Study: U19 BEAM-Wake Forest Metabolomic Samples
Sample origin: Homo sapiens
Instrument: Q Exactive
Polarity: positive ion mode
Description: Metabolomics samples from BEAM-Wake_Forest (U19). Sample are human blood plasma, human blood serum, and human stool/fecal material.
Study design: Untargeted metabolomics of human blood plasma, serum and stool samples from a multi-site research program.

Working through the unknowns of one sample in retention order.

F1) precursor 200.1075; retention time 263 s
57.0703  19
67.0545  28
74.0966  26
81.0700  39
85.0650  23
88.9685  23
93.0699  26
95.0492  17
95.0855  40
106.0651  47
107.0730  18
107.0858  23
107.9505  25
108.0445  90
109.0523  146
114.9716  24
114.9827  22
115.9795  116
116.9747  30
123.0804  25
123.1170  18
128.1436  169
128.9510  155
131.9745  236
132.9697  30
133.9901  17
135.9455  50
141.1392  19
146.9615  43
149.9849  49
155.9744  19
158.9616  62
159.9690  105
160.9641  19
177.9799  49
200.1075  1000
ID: Best ion formula, uncertain: C13H14NO+. This spectrum alone may not be enough to confirm it.

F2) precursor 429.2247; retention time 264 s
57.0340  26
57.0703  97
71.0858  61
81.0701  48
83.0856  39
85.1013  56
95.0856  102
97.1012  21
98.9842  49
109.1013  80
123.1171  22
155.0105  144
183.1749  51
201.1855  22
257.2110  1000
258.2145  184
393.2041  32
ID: A weak lead: LPG 12:0, C18H37O9P, [M+H]+. (p = 0.66).
Annotated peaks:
m/z 57.0703 C4H9+
m/z 71.0858 C5H11+
m/z 81.0701 C6H9+
m/z 85.1013 C6H13+
m/z 95.0856 C7H11+
m/z 98.9842 H4O4P+
m/z 109.1013 C8H13+
m/z 155.0105 C3H8O5P+
m/z 183.1749 C12H23O+
m/z 257.2110 C15H29O3+ (C3H9O6P lost)

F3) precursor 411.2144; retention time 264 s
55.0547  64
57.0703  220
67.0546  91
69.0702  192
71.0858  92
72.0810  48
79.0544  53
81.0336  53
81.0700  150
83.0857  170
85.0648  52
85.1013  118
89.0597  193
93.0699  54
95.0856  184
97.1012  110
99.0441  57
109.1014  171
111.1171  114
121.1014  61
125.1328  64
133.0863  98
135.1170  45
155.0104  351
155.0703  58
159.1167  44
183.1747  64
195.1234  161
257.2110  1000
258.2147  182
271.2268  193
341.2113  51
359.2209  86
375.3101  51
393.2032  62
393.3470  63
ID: A weak lead: LPG 12:0, C18H37O9P, [M+H-H2O]+. This ion alone may not settle the call. (p = 0.55).
Annotated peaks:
m/z 55.0547 C4H7+
m/z 57.0703 C4H9+
m/z 67.0546 C5H7+
m/z 69.0702 C5H9+
m/z 71.0858 C5H11+
m/z 79.0544 C6H7+
m/z 81.0336 C5H5O+
m/z 81.0700 C6H9+
m/z 83.0857 C6H11+
m/z 85.0648 C5H9O+
m/z 85.1013 C6H13+
m/z 89.0597 C4H9O2+
m/z 93.0699 C7H9+
m/z 95.0856 C7H11+
m/z 97.1012 C7H13+
m/z 99.0441 C5H7O2+
m/z 109.1014 C8H13+
m/z 111.1171 C8H15+
m/z 121.1014 C9H13+
m/z 125.1328 C9H17+
m/z 133.0863 C6H13O3+
m/z 135.1170 C10H15+
m/z 155.0104 C3H8O5P+
m/z 155.0703 C8H11O3+
m/z 159.1167 C12H15+
m/z 183.1747 C12H23O+
m/z 195.1234 C8H19O5+
m/z 257.2110 C15H29O3+ (C3H7O5P lost)
m/z 271.2268 C16H31O3+ (C2H5O5P lost)
m/z 393.2032 C18H34O7P+ (H2O lost)

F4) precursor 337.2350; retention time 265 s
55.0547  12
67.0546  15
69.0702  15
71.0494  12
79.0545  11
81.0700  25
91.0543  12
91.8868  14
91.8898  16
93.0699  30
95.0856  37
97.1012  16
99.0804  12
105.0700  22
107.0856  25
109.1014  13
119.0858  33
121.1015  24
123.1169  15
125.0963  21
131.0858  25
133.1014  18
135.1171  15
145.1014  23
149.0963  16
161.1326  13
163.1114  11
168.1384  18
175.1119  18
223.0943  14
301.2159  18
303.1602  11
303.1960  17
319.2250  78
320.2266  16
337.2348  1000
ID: Likely formula C18H34O4 ([M+Na]+, ion C18H34NaO4+). This ion alone may not settle the call. (p = 0.86).
Annotated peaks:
m/z 55.0547 C4H7+
m/z 67.0546 C5H7+
m/z 69.0702 C5H9+
m/z 71.0494 C4H7O+
m/z 79.0545 C6H7+
m/z 81.0700 C6H9+
m/z 91.0543 C7H7+
m/z 93.0699 C7H9+
m/z 95.0856 C7H11+
m/z 97.1012 C7H13+
m/z 99.0804 C6H11O+
m/z 105.0700 C8H9+
m/z 107.0856 C8H11+
m/z 109.1014 C8H13+
m/z 119.0858 C9H11+
m/z 121.1015 C9H13+
m/z 123.1169 C9H15+
m/z 125.0963 C8H13O+
m/z 131.0858 C10H11+
m/z 133.1014 C10H13+
m/z 135.1171 C10H15+
m/z 145.1014 C11H13+ (C7H21NaO4 lost)
m/z 149.0963 C10H13O+ (C8H21NaO3 lost)
m/z 161.1326 C12H17+ (C6H17NaO4 lost)
m/z 163.1114 C11H15O+ (C7H19NaO3 lost)
m/z 175.1119 C12H15O+ (C6H19NaO3 lost)
m/z 223.0943 C10H16NaO4+ (C8H18 lost)
m/z 319.2250 C18H32NaO3+ (H2O lost)
m/z 337.2348 precursor

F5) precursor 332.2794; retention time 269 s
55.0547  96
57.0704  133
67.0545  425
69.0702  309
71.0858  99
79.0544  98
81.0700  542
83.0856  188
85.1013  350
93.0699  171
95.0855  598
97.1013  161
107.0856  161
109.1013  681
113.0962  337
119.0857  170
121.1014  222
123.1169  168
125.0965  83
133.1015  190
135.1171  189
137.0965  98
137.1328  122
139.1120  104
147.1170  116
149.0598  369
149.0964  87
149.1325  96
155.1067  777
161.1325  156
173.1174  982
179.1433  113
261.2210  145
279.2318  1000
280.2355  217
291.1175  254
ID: A weak lead: FA 18:1;O2, C18H34O4, [M+NH4]+. (p = 0.50).
Annotated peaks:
m/z 55.0547 C4H7+
m/z 57.0704 C4H9+
m/z 67.0545 C5H7+
m/z 69.0702 C5H9+
m/z 71.0858 C5H11+
m/z 79.0544 C6H7+
m/z 81.0700 C6H9+
m/z 83.0856 C6H11+
m/z 85.1013 C6H13+
m/z 93.0699 C7H9+
m/z 95.0855 C7H11+
m/z 97.1013 C7H13+
m/z 107.0856 C8H11+
m/z 109.1013 C8H13+
m/z 113.0962 C7H13O+
m/z 119.0857 C9H11+
m/z 121.1014 C9H13+
m/z 123.1169 C9H15+
m/z 125.0965 C8H13O+
m/z 133.1015 C10H13+ (C8H25NO4 lost)
m/z 135.1171 C10H15+ (C8H23NO4 lost)
m/z 137.0965 C9H13O+ (C9H25NO3 lost)
m/z 137.1328 C10H17+ (C8H21NO4 lost)
m/z 139.1120 C9H15O+ (C9H23NO3 lost)
m/z 147.1170 C11H15+ (C7H23NO4 lost)
m/z 149.0964 C10H13O+ (C8H25NO3 lost)
m/z 149.1325 C11H17+ (C7H21NO4 lost)
m/z 155.1067 C9H15O2+ (C9H23NO2 lost)
m/z 161.1325 C12H17+ (C6H21NO4 lost)
m/z 173.1174 C9H17O3+ (C9H21NO lost)
m/z 179.1433 C12H19O+ (C6H19NO3 lost)
m/z 261.2210 C18H29O+ (H9NO3 lost)
m/z 279.2318 C18H31O2+ (2 H2O + NH3 lost)

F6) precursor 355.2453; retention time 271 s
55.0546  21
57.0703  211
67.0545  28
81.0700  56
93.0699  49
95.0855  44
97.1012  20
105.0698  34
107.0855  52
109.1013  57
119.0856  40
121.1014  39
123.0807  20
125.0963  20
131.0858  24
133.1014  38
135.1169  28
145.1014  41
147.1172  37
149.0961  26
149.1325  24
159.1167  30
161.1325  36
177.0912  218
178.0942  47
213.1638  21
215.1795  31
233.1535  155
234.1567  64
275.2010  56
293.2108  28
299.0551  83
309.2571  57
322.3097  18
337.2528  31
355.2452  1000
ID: Fragments with one fitting formula: 161.1325 C12H17+, 159.1167 C12H15+, 149.1325 C11H17+, 149.0961 C10H13O+, 147.1172 C11H15+, 145.1014 C11H13+, 135.1169 C10H15+, 133.1014 C10H13+, 131.0858 C10H11+, 125.0963 C8H13O+, 123.0807 C8H11O+, 121.1014 C9H13+, 119.0856 C9H11+, 109.1013 C8H13+, 107.0855 C8H11+, 105.0698 C8H9+, 97.1012 C7H13+, 95.0855 C7H11+, 93.0699 C7H9+, 81.0700 C6H9+, 67.0545 C5H7+, 57.0703 C4H9+, 55.0546 C4H7+.

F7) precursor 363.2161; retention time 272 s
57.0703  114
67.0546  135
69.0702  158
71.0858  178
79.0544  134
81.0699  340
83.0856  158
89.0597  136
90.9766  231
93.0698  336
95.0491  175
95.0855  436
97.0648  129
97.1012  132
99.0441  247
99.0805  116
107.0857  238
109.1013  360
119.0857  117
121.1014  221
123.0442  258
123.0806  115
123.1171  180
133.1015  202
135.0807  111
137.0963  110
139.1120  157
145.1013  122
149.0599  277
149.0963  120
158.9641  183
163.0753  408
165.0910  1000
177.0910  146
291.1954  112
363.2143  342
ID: Best ion formula, uncertain: C21H31O5+. (p = 0.84).
Annotated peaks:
m/z 57.0703 C4H9+
m/z 67.0546 C5H7+
m/z 69.0702 C5H9+
m/z 71.0858 C5H11+
m/z 79.0544 C6H7+
m/z 81.0699 C6H9+
m/z 83.0856 C6H11+
m/z 93.0698 C7H9+
m/z 95.0491 C6H7O+
m/z 95.0855 C7H11+
m/z 97.0648 C6H9O+
m/z 97.1012 C7H13+
m/z 99.0441 C5H7O2+
m/z 99.0805 C6H11O+
m/z 107.0857 C8H11+
m/z 109.1013 C8H13+
m/z 119.0857 C9H11+
m/z 121.1014 C9H13+
m/z 123.0442 C7H7O2+
m/z 123.0806 C8H11O+
m/z 123.1171 C9H15+
m/z 133.1015 C10H13+
m/z 135.0807 C9H11O+
m/z 137.0963 C9H13O+
m/z 139.1120 C9H15O+
m/z 145.1013 C11H13+
m/z 149.0599 C9H9O2+
m/z 149.0963 C10H13O+
m/z 163.0753 C10H11O2+
m/z 165.0910 C10H13O2+ (C11H18O3 lost)
m/z 177.0910 C11H13O2+ (C10H18O3 lost)
m/z 291.1954 C18H27O3+ (C3H4O2 lost)
m/z 363.2143 precursor

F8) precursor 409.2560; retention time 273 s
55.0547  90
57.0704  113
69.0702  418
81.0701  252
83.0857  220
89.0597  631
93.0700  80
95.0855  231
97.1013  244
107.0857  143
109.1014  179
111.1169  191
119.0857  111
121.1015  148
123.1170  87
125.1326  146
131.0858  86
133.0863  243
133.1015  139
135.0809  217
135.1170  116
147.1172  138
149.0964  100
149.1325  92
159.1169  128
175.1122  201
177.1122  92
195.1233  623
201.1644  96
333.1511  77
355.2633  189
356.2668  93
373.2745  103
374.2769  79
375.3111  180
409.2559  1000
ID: Likely formula C21H38O6 ([M+Na]+, ion C21H38NaO6+). This ion alone may not settle the call. (p = 0.81).
Annotated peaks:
m/z 55.0547 C4H7+
m/z 57.0704 C4H9+
m/z 69.0702 C5H9+
m/z 81.0701 C6H9+
m/z 83.0857 C6H11+
m/z 93.0700 C7H9+
m/z 95.0855 C7H11+
m/z 97.1013 C7H13+
m/z 107.0857 C8H11+
m/z 109.1014 C8H13+
m/z 111.1169 C8H15+
m/z 119.0857 C9H11+
m/z 121.1015 C9H13+
m/z 123.1170 C9H15+
m/z 125.1326 C9H17+
m/z 131.0858 C10H11+
m/z 133.1015 C10H13+
m/z 135.0809 C9H11O+
m/z 135.1170 C10H15+
m/z 147.1172 C11H15+
m/z 149.0964 C10H13O+
m/z 149.1325 C11H17+
m/z 159.1169 C12H15+
m/z 175.1122 C12H15O+
m/z 195.1233 C8H19O5+
m/z 201.1644 C15H21+
m/z 409.2559 precursor

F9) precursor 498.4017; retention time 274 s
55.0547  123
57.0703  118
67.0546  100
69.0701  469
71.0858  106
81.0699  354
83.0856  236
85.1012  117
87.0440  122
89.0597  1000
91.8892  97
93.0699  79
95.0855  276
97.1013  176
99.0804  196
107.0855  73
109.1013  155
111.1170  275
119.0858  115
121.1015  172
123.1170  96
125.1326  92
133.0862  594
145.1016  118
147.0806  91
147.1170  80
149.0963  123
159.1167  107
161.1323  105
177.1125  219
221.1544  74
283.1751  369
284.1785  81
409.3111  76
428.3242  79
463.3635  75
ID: [M+NH4]+ of C25H52O8; a weak lead is CCCCCCCCCCCOCCOCCOCCOCCOCCOCCOCCO or something close to it. (p = 0.51).
Annotated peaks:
m/z 55.0547 C4H7+
m/z 57.0703 C4H9+
m/z 67.0546 C5H7+
m/z 69.0701 C5H9+
m/z 71.0858 C5H11+
m/z 81.0699 C6H9+
m/z 83.0856 C6H11+
m/z 85.1012 C6H13+
m/z 87.0440 C4H7O2+
m/z 89.0597 C4H9O2+
m/z 93.0699 C7H9+
m/z 95.0855 C7H11+
m/z 97.1013 C7H13+
m/z 99.0804 C6H11O+
m/z 107.0855 C8H11+
m/z 109.1013 C8H13+
m/z 111.1170 C8H15+
m/z 119.0858 C9H11+
m/z 121.1015 C9H13+
m/z 123.1170 C9H15+
m/z 125.1326 C9H17+
m/z 133.0862 C6H13O3+
m/z 145.1016 C11H13+
m/z 147.0806 C10H11O+
m/z 147.1170 C11H15+
m/z 149.0963 C10H13O+
m/z 159.1167 C12H15+
m/z 161.1323 C12H17+
m/z 177.1125 C8H17O4+
m/z 221.1544 C14H21O2+
m/z 283.1751 C12H27O7+
m/z 463.3635 C25H51O7+ (H2O + NH3 lost)
Structure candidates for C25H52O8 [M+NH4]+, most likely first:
10% CCCCCCCCCCCC(O)COCCOCCOCCOCCOCCOCCO (in silico)
4% CCCCCCCCCCCOCCOCCOCCOCCOCCOCCOCCO
86% none of these

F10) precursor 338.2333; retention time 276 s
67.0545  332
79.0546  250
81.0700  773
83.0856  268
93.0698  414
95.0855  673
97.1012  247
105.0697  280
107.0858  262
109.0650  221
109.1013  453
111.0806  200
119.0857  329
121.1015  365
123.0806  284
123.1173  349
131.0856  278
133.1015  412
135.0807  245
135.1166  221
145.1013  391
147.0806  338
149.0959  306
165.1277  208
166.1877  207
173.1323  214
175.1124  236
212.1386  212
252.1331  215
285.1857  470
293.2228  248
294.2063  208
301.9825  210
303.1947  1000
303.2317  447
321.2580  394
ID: Fragments with one fitting formula: 173.1323 C13H17+, 165.1277 C11H17O+, 149.0959 C10H13O+, 145.1013 C11H13+, 135.1166 C10H15+, 135.0807 C9H11O+, 133.1015 C10H13+, 131.0856 C10H11+, 123.1173 C9H15+, 123.0806 C8H11O+, 121.1015 C9H13+, 119.0857 C9H11+, 111.0806 C7H11O+, 109.1013 C8H13+, 109.0650 C7H9O+, 107.0858 C8H11+, 105.0697 C8H9+, 97.1012 C7H13+, 95.0855 C7H11+, 93.0698 C7H9+, 83.0856 C6H11+, 81.0700 C6H9+, 79.0546 C6H7+, 67.0545 C5H7+.

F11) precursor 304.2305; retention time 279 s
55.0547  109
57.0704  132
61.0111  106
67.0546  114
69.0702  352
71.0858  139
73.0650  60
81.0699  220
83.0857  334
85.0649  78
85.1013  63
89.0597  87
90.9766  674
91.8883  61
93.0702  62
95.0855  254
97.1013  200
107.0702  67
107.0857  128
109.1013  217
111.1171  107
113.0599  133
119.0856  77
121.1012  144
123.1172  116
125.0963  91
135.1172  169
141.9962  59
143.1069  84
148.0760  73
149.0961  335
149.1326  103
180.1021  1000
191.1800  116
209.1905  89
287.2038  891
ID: Best ion formula, uncertain: C16H34NO2S+. A better scan would help confirm this. (p = 0.90).
Annotated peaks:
m/z 55.0547 C4H7+
m/z 57.0704 C4H9+
m/z 61.0111 C2H5S+
m/z 67.0546 C5H7+
m/z 69.0702 C5H9+
m/z 71.0858 C5H11+
m/z 73.0650 C4H9O+
m/z 81.0699 C6H9+
m/z 83.0857 C6H11+
m/z 85.0649 C5H9O+
m/z 85.1013 C6H13+
m/z 93.0702 C7H9+
m/z 95.0855 C7H11+
m/z 97.1013 C7H13+
m/z 107.0857 C8H11+ (C8H23NO2S lost)
m/z 109.1013 C8H13+ (C8H21NO2S lost)
m/z 111.1171 C8H15+ (C8H19NO2S lost)
m/z 113.0599 C6H9O2+ (C10H25NS lost)
m/z 119.0856 C9H11+ (C7H23NO2S lost)
m/z 121.1012 C9H13+ (C7H21NO2S lost)
m/z 123.1172 C9H15+ (C7H19NO2S lost)
m/z 125.0963 C8H13O+ (C8H21NOS lost)
m/z 135.1172 C10H15+ (C6H19NO2S lost)
m/z 143.1069 C8H15O2+ (C8H19NS lost)
m/z 149.0961 C10H13O+ (C6H21NOS lost)
m/z 149.1326 C11H17+ (C5H17NO2S lost)
m/z 191.1800 C14H23+ (C2H11NO2S lost)
m/z 209.1905 C14H25O+ (C2H9NOS lost)
m/z 287.2038 C16H31O2S+ (NH3 lost)

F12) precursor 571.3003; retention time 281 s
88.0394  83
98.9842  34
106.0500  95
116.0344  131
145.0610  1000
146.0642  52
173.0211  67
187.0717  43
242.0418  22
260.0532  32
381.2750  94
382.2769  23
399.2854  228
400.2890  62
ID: Best ion formula, uncertain: C24H48N2O11P+. Likely class: Carboxylic acids and derivatives. (p = 0.66).
Annotated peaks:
m/z 88.0394 C3H6NO2+
m/z 106.0500 C3H8NO3+
m/z 116.0344 C4H6NO3+
m/z 145.0610 C5H9N2O3+
m/z 173.0211 C3H10O6P+
m/z 187.0717 C7H11N2O4+
m/z 381.2750 C21H37N2O4+ (C3H11O7P lost)
m/z 399.2854 C21H39N2O5+ (C3H9O6P lost)

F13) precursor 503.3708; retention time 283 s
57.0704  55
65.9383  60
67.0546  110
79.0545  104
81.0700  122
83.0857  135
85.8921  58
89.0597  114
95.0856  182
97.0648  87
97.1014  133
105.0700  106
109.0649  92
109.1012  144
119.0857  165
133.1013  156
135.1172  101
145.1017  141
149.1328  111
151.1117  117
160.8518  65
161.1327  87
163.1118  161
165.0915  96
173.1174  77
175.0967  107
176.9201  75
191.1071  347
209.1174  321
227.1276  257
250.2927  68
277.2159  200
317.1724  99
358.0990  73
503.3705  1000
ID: Fragments with one fitting formula: 173.1174 C9H17O3+, 165.0915 C10H13O2+, 163.1118 C11H15O+, 161.1327 C12H17+, 151.1117 C10H15O+, 149.1328 C11H17+, 145.1017 C11H13+, 135.1172 C10H15+, 133.1013 C10H13+, 119.0857 C9H11+, 109.1012 C8H13+, 109.0649 C7H9O+, 105.0700 C8H9+, 97.1014 C7H13+, 97.0648 C6H9O+, 95.0856 C7H11+, 89.0597 C4H9O2+, 83.0857 C6H11+, 81.0700 C6H9+, 79.0545 C6H7+, 67.0546 C5H7+, 57.0704 C4H9+. Tentative formulas, best first: C29H52NaO5+, score 0.11.

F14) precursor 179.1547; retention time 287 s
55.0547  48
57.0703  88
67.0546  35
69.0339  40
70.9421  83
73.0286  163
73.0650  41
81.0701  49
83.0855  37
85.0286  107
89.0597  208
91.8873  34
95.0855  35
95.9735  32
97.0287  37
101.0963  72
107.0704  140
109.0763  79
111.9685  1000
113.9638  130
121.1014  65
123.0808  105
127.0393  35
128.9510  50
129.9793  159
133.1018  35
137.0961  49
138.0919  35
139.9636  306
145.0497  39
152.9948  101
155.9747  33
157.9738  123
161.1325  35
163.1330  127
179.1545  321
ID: Fragments with one fitting formula: 121.1014 C9H13+, 109.0763 C6H9N2+, 57.0703 C4H9+.

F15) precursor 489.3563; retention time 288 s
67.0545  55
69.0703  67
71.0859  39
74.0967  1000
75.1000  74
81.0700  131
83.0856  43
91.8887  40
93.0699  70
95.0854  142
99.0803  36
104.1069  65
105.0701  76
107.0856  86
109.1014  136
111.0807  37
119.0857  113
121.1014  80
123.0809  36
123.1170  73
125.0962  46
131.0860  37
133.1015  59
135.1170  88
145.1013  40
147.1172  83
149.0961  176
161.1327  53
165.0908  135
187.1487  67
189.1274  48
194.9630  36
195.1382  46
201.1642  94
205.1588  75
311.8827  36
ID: Fragments with one fitting formula: 161.1327 C12H17+, 149.0961 C10H13O+, 147.1172 C11H15+, 135.1170 C10H15+, 133.1015 C10H13+, 123.1170 C9H15+, 121.1014 C9H13+, 119.0857 C9H11+, 109.1014 C8H13+, 107.0856 C8H11+, 105.0701 C8H9+, 104.1069 C5H14NO+, 95.0854 C7H11+, 93.0699 C7H9+, 81.0700 C6H9+, 74.0967 C4H12N+, 69.0703 C5H9+, 67.0545 C5H7+.

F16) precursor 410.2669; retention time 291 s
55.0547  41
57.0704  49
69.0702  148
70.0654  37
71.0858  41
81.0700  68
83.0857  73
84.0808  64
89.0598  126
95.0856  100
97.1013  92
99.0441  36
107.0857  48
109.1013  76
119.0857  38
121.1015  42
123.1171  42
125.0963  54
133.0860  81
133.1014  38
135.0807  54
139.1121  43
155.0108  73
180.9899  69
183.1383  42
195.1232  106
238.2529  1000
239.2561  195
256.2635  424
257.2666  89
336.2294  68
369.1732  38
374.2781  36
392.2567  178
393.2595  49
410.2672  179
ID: Likely the lipid LPE O-14:1 (C19H40NO6P, [M+H]+). (p = 0.89).
Annotated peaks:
m/z 55.0547 C4H7+
m/z 57.0704 C4H9+
m/z 69.0702 C5H9+
m/z 71.0858 C5H11+
m/z 81.0700 C6H9+
m/z 83.0857 C6H11+
m/z 84.0808 C5H10N+
m/z 89.0598 C4H9O2+
m/z 95.0856 C7H11+
m/z 97.1013 C7H13+
m/z 107.0857 C8H11+
m/z 109.1013 C8H13+
m/z 121.1015 C9H13+
m/z 123.1171 C9H15+
m/z 125.0963 C8H13O+
m/z 133.0860 C6H13O3+
m/z 135.0807 C9H11O+
m/z 139.1121 C9H15O+
m/z 155.0108 C3H8O5P+
m/z 180.9899 C4H6O6P+
m/z 183.1383 C11H19O2+
m/z 238.2529 C16H32N+ (C3H9O6P lost)
m/z 256.2635 C16H34NO+ (C3H7O5P lost)
m/z 336.2294 C16H35NO4P+ (C3H6O2 lost)
m/z 392.2567 C19H39NO5P+ (H2O lost)
m/z 410.2672 precursor
